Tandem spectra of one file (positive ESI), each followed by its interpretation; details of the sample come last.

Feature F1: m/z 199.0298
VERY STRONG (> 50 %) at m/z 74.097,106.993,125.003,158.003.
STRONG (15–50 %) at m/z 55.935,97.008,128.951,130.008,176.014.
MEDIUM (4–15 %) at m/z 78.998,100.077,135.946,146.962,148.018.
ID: Unassigned. RT = 11.6 min

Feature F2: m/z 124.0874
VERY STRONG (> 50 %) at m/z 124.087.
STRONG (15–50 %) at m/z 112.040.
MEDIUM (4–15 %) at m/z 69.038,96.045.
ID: Best ion formula, uncertain: C6H10N3+. RT = 11.6 min

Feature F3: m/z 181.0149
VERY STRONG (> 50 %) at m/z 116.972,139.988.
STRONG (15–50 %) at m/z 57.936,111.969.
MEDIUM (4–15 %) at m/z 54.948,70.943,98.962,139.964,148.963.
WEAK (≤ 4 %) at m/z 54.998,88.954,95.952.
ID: Reads as inorganic or metal-containing ion. RT = 11.6 min

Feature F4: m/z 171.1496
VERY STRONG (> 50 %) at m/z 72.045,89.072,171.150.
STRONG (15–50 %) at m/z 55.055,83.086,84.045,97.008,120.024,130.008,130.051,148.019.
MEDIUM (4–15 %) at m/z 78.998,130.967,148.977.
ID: Likely formula C9H18N2O ([M+H]+, ion C9H19N2O+). RT = 11.6 min.
Chance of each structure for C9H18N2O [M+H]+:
0.49 3-Cyclohexyl-1,1-dimethylurea, CN(C)C(=O)NC1CCCCC1
0.51 something else
Peak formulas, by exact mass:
55.055 C4H7+
72.045 C3H6NO+ (C6H13N lost)
83.086 C6H11+ (C3H8N2O lost)
84.045 C4H6NO+ (C5H13N lost)
89.072 C3H9N2O+ (C6H10 lost)
171.150 precursor

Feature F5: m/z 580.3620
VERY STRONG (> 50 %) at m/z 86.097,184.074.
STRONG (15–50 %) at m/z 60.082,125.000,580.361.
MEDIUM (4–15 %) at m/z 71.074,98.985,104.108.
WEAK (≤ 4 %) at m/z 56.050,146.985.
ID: Likely formula C28H54NO9P ([M+H]+, ion C28H55NO9P+). Likely class: Glycerophospholipids. RT = 11.6 min.
Peak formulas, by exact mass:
60.082 C3H10N+
86.097 C5H12N+
98.985 H4O4P+
104.108 C5H14NO+
125.000 C2H6O4P+
184.074 C5H15NO4P+
580.361 precursor

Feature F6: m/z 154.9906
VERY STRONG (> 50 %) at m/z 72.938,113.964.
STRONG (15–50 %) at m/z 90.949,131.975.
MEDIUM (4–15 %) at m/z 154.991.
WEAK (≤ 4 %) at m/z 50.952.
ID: Reads as inorganic or metal-containing ion. RT = 11.6 min

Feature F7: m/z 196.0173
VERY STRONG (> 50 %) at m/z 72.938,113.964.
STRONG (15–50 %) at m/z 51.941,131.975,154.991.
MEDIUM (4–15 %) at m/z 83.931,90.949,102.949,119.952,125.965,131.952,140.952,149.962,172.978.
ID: Reads as inorganic or metal-containing ion. RT = 11.6 min

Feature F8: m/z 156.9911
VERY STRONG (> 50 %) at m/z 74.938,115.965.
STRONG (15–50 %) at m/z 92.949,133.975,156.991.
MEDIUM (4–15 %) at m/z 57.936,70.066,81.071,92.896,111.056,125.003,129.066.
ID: Reads as inorganic or metal-containing ion. RT = 11.7 min

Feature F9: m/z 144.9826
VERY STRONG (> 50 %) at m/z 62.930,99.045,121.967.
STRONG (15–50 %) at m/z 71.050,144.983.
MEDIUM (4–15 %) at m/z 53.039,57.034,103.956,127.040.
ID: Reads as inorganic or metal-containing ion. This scan alone may not settle the call. RT = 11.7 min

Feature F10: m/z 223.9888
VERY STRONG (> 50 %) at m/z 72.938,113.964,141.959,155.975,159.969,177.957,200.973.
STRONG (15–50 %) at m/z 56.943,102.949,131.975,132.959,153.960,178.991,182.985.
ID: Reads as inorganic or metal-containing ion. RT = 11.7 min

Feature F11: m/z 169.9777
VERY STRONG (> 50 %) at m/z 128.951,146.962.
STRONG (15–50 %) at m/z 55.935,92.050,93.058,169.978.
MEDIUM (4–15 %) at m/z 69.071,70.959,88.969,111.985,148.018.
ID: Reads as inorganic or metal-containing ion. RT = 11.7 min

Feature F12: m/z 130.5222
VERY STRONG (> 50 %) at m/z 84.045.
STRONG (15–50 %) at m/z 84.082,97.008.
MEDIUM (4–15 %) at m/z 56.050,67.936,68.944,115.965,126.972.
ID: Unknown. RT = 11.7 min

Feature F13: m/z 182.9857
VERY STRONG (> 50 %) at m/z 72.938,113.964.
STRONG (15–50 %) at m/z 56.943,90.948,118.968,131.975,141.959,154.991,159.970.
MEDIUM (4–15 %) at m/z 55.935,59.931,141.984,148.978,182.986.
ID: Reads as inorganic or metal-containing ion. RT = 11.7 min

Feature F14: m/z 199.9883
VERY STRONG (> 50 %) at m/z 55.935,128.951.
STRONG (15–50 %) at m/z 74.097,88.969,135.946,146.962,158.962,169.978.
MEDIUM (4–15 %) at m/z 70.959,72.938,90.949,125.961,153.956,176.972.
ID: Reads as inorganic or metal-containing ion. RT = 11.7 min

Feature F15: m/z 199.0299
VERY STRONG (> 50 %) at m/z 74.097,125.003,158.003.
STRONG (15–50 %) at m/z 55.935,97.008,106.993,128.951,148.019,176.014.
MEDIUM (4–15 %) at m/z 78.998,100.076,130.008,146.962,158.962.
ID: No annotation. RT = 11.7 min

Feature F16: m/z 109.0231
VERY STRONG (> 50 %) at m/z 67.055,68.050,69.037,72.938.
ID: Reads as inorganic or metal-containing ion. This scan alone may not settle the call. RT = 11.7 min

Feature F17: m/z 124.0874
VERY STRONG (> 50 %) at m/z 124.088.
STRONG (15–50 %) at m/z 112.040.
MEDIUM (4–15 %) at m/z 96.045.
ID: Best ion formula, uncertain: C6H10N3+. RT = 11.7 min

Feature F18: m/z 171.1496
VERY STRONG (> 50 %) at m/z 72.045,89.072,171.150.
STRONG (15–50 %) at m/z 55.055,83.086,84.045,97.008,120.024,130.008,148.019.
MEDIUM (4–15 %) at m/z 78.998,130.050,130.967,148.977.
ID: Likely formula C9H18N2O ([M+H]+, ion C9H19N2O+). RT = 11.7 min.
Chance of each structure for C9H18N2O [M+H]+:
0.43 3-Cyclohexyl-1,1-dimethylurea, CN(C)C(=O)NC1CCCCC1
0.57 something else
Peak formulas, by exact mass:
55.055 C4H7+
72.045 C3H6NO+ (C6H13N lost)
83.086 C6H11+ (C3H8N2O lost)
84.045 C4H6NO+ (C5H13N lost)
89.072 C3H9N2O+ (C6H10 lost)
171.150 precursor

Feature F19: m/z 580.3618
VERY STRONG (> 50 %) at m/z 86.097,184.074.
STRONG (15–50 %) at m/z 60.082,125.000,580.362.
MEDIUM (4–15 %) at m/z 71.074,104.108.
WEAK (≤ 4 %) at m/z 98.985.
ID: Likely formula C28H54NO9P ([M+H]+, ion C28H55NO9P+). Likely class: Glycerophospholipids. RT = 11.7 min.
Peak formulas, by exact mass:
60.082 C3H10N+
86.097 C5H12N+
104.108 C5H14NO+
125.000 C2H6O4P+
184.074 C5H15NO4P+
580.362 precursor

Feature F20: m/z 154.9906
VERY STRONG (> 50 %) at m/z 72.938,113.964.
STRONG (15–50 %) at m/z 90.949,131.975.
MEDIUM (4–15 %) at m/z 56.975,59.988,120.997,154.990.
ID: Reads as inorganic or metal-containing ion. RT = 11.7 min

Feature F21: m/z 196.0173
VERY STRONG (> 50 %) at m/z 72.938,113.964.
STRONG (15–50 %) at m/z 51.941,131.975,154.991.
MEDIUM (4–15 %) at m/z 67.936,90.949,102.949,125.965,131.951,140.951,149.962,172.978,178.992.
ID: Reads as inorganic or metal-containing ion. RT = 11.7 min

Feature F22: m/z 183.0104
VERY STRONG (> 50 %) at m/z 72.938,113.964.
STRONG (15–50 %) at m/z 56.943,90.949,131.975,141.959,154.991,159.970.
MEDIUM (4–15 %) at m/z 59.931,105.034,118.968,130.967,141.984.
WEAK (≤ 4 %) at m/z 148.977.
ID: Reads as inorganic or metal-containing ion. RT = 11.8 min

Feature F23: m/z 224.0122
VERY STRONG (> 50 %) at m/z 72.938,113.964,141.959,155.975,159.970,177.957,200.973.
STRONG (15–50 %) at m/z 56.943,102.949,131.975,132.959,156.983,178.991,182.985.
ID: Reads as inorganic or metal-containing ion. RT = 11.8 min

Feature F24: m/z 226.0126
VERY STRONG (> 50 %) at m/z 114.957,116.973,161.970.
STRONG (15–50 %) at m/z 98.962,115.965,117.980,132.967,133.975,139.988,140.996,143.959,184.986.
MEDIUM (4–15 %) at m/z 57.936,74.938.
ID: Reads as inorganic or metal-containing ion. RT = 11.8 min

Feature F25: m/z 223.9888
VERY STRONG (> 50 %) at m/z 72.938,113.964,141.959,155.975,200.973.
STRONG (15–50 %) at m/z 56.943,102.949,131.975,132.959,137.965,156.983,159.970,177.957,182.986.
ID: Reads as inorganic or metal-containing ion. RT = 11.8 min

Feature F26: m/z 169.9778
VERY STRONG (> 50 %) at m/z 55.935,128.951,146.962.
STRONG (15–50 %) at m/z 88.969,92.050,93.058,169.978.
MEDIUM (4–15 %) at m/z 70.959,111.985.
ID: Reads as inorganic or metal-containing ion. RT = 11.8 min

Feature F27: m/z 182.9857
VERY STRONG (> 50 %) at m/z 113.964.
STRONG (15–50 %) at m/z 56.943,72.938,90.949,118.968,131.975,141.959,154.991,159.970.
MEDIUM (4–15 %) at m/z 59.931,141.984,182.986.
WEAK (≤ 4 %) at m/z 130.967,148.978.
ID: Reads as inorganic or metal-containing ion. RT = 11.8 min

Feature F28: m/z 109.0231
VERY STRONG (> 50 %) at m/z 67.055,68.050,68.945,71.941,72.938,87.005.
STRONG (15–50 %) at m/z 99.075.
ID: Reads as inorganic or metal-containing ion. This scan alone may not settle the call. RT = 11.8 min

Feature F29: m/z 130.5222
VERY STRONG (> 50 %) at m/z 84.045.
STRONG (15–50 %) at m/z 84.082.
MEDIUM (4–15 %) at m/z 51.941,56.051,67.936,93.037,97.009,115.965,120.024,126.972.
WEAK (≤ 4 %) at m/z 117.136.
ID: Not annotated. RT = 11.8 min

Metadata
Source: Mus musculus
MS platform: Q Exactive
Preparation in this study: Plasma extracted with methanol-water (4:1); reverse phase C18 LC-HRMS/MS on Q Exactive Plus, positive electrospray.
Run details: health: healthy; strain: C57Bl/6j; method: C18 positive, Q Exactive Plus; material: blood plasma; extract: methanol-water (4:1); treatment: control diet
Dataset: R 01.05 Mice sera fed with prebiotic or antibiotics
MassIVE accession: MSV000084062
